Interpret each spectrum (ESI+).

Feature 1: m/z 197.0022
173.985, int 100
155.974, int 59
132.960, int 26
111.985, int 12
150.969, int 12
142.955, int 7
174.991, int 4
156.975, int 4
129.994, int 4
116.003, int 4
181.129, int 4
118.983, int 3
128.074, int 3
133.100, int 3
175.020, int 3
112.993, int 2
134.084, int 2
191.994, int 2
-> Likely inorganic or metal-containing ion. RT 1.8 min.

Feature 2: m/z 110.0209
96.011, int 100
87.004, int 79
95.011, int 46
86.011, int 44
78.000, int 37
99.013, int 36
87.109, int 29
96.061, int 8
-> Likely magnesium adduct ion: MgC2H4N3O+. This scan alone may not settle the call. RT 1.9 min.

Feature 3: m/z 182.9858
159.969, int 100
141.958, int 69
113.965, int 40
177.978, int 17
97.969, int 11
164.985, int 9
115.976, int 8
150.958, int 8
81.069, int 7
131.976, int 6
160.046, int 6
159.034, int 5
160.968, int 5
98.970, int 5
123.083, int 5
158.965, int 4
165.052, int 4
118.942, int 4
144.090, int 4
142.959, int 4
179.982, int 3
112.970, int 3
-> Likely inorganic or metal-containing ion. RT 1.6 min.

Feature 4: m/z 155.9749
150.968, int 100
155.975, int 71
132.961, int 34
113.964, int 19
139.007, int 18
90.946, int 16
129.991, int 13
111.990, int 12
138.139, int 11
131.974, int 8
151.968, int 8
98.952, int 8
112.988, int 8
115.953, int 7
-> Likely inorganic or metal-containing ion. RT 1.8 min.

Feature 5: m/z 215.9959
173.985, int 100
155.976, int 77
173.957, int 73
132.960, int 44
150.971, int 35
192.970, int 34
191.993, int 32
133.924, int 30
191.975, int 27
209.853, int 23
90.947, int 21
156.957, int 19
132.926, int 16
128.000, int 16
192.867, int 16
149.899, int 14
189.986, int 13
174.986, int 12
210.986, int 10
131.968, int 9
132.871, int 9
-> Likely inorganic or metal-containing ion. This scan alone may not settle the call. RT 1.8 min.

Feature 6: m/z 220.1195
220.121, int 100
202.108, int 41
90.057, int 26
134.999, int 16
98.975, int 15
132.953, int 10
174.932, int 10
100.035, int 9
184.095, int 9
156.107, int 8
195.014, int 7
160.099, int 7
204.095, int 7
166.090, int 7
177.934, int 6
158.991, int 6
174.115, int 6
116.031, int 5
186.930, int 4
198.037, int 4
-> Neutral losses: H2O to 202.108, C2H4O2 to 160.099. No formula scored well. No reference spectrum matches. RT 1.7 min.

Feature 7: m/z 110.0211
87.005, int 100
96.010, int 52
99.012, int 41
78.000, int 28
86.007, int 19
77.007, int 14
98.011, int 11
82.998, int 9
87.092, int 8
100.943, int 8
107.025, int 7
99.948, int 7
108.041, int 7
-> Likely magnesium adduct ion: MgC2H4N3O+. This scan alone may not settle the call. RT 1.9 min.

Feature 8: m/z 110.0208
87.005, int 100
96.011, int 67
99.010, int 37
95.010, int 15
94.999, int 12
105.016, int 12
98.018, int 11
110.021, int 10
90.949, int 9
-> Likely magnesium adduct ion: MgC2H4N3O+. This scan alone may not settle the call. RT 1.7 min.

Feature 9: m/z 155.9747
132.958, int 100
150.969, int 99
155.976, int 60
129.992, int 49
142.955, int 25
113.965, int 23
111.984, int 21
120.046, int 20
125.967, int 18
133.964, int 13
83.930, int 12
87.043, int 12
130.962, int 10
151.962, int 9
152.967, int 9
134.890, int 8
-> Likely inorganic or metal-containing ion. RT 1.8 min.

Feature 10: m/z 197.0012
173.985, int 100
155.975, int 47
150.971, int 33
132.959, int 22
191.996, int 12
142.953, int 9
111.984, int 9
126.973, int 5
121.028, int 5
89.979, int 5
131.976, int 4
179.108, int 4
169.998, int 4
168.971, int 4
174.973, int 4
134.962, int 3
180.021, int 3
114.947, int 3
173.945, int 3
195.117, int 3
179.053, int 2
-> Likely inorganic or metal-containing ion. RT 1.9 min.

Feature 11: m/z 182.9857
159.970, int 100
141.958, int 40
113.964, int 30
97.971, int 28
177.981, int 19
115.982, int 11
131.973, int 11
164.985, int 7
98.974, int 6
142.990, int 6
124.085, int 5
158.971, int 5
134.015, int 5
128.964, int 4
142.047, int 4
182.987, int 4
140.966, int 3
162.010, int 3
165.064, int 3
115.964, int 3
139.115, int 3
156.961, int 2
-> Likely inorganic or metal-containing ion. RT 1.6 min.

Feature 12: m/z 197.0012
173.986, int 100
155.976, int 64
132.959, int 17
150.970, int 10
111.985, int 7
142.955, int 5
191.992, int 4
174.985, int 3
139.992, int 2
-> Likely inorganic or metal-containing ion. RT 1.6 min.

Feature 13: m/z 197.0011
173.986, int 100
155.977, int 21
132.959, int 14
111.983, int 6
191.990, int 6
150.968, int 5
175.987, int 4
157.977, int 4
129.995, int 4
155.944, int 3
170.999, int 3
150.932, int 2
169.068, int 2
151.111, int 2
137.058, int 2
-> Likely inorganic or metal-containing ion. RT 1.9 min.

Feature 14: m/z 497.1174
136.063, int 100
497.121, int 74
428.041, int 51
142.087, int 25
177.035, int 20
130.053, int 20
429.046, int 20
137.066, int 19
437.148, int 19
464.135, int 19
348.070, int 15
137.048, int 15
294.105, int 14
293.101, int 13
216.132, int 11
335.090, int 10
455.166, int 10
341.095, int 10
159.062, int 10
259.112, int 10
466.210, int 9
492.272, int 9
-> Ion formula probably C18H22N6O9P+. RT 1.7 min.
Ranked candidates for C18H21N6O9P [M+H]+: 2-Amino-3-hydroxy-4-methylbenzoyl-AMP, Cc1ccc(C(=O)OP(=O)(O)OCC2OC(n3cnc4c(N)ncnc43)C(O)C2O)c(N)c1O (38%); Cc1ncc(COP(=O)(O)OC2C(CO)OC(n3cnc4c(N)ncnc43)C2O)c(C=O)c1O (4%); other (58%)
Assigned peaks: 142.087 C7H12NO2+; 497.121 C18H22N6O9P+ precursor

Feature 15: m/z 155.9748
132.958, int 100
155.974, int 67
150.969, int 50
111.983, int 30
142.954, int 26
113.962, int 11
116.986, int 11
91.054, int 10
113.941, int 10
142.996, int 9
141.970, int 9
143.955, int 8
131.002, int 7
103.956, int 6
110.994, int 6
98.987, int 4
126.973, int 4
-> Likely inorganic or metal-containing ion. RT 1.8 min.

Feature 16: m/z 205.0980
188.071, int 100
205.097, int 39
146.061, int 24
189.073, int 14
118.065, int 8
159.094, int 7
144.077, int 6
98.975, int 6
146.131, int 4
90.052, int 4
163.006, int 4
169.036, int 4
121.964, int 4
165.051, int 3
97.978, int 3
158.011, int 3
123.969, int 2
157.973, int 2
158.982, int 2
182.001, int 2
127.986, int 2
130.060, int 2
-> [M+H]+ of C11H12N2O2, probably Tryptophan, NC(Cc1c[nH]c2ccccc12)C(=O)O. This scan alone may not settle the call. RT 1.8 min.
Ranked candidates for C11H12N2O2 [M+H]+: Tryptophan, NC(Cc1c[nH]c2ccccc12)C(=O)O (70%); other (30%)
Assigned peaks: 118.065 C8H8N+; 146.061 C9H8NO+; 188.071 C11H10NO2+; 205.097 C11H13N2O2+ precursor

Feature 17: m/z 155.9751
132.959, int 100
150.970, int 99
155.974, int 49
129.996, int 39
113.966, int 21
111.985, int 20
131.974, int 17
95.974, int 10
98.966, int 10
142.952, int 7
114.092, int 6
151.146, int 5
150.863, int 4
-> Likely inorganic or metal-containing ion. RT 1.8 min.

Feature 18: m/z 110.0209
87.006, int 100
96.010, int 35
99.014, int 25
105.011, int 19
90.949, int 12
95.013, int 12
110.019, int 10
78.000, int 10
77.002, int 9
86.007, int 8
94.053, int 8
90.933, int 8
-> Likely magnesium adduct ion: MgC2H4N3O+. This scan alone may not settle the call. RT 1.7 min.

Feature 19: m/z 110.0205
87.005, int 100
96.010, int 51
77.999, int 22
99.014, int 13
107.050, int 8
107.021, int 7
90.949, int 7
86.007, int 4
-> Likely magnesium adduct ion: MgC2H4N3O+. This scan alone may not settle the call. RT 2.0 min.

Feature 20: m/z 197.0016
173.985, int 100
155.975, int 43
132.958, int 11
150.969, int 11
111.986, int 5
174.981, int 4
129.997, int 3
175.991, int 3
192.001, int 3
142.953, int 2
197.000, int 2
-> Likely inorganic or metal-containing ion. RT 1.6 min.

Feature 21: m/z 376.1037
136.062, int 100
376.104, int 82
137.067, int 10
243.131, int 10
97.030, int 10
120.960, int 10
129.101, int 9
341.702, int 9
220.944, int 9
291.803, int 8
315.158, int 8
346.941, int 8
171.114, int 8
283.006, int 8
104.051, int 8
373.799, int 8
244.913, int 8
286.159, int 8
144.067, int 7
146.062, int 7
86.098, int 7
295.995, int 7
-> Ion formula probably C12H19N5O7P+. This scan alone may not settle the call. RT 1.7 min.
Ranked candidates for C12H18N5O7P [M+H]+: CCOP(=O)(O)OCC1OC(n2cnc3c(N)ncnc32)C(O)C1O (23%); COP(=O)(OC)OCC1OC(n2cnc3c(N)ncnc32)C(O)C1O (3%); CCOC1C(O)C(COP(=O)(O)O)OC1n1cnc2c(N)ncnc21 (3%); other (71%)
Assigned peaks: 136.062 C5H6N5+; 376.104 C12H19N5O7P+ precursor

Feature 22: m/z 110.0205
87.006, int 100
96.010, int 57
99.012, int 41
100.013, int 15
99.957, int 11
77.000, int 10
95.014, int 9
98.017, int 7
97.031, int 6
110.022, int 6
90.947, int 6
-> Likely magnesium adduct ion: MgC2H4N3O+. This scan alone may not settle the call. RT 1.8 min.

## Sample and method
Species: Mus musculus
Instrument: maXis
Study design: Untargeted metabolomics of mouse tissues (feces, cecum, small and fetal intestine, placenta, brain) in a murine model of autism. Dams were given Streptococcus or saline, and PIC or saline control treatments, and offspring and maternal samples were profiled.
Title: CalTech murine model autism study
MassIVE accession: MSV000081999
